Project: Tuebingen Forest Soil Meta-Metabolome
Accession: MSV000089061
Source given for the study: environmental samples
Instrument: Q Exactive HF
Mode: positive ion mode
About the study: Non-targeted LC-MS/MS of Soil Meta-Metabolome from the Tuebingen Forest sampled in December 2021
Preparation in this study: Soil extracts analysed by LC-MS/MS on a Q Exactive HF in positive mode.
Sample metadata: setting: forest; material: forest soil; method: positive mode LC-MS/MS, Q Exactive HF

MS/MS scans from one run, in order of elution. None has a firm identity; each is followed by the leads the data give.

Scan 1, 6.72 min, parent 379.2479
strong (>30%): 74.097 95.086 [C7H11+]
medium (5-30%): 179.143 [C12H19O+] 273.221 [C19H29O+] 129.091 [C7H13O2+] 69.071 [C5H9+] 223.220 119.086 [C9H11+] 147.116 [C11H15+] 60.045
Likely formula C22H34O5 ([M+H]+, ion C22H35O5+).

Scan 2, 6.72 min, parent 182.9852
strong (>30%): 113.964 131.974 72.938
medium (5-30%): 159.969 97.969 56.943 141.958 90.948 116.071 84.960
Reads as inorganic or metal-containing ion.

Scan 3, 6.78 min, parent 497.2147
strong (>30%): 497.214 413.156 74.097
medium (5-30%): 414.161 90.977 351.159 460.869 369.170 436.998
Ion formula probably C26H34NaO8+.

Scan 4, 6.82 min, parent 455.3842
strong (>30%): 74.097 [C4H12N+]
medium (5-30%): 223.169 [C14H23O2+] 149.133 [C11H17+] 151.112 [C10H15O+] 346.274 60.045 [C2H6NO+] 95.086 [C7H11+] 109.102 [C8H13+] 57.071 [C4H9+] 364.285
Ion formula probably C26H51N2O4+. Another ion of the same compound would help confirm this.

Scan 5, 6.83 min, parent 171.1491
strong (>30%): 89.071 [C3H9N2O+ (loss of C6H10)] 72.045 [C3H6NO+ (loss of C6H13N)] 171.149 [C9H19N2O+ (precursor)] 57.034 [C3H5O+] 146.081
medium (5-30%): 149.940 132.081 83.086 [C6H11+ (loss of C3H8N2O)] 88.076 [C4H10NO+ (loss of C5H9N)] 150.014
Likely formula C9H18N2O ([M+H]+, ion C9H19N2O+).

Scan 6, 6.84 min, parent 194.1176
strong (>30%): 194.118 [C11H16NO2+ (precursor)] 135.044 [C8H7O2+ (loss of C3H9N)]
medium (5-30%): 58.066 [C3H8N+] 135.117 [C10H15+ (loss of CHNO2)] 109.959 170.973 165.055 136.047 107.086 [C8H11+ (loss of C3H5NO2)] 93.070 [C7H9+]
Likely formula C11H15NO2 ([M+H]+, ion C11H16NO2+).

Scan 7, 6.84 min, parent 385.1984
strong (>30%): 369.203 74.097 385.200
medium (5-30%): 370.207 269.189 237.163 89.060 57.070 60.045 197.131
Ion formula probably C21H30NaO5+. Another ion of the same compound would help confirm this.

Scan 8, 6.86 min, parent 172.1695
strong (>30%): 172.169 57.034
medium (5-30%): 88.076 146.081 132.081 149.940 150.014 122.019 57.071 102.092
Likely formula C10H21NO ([M+H]+, ion C10H22NO+).
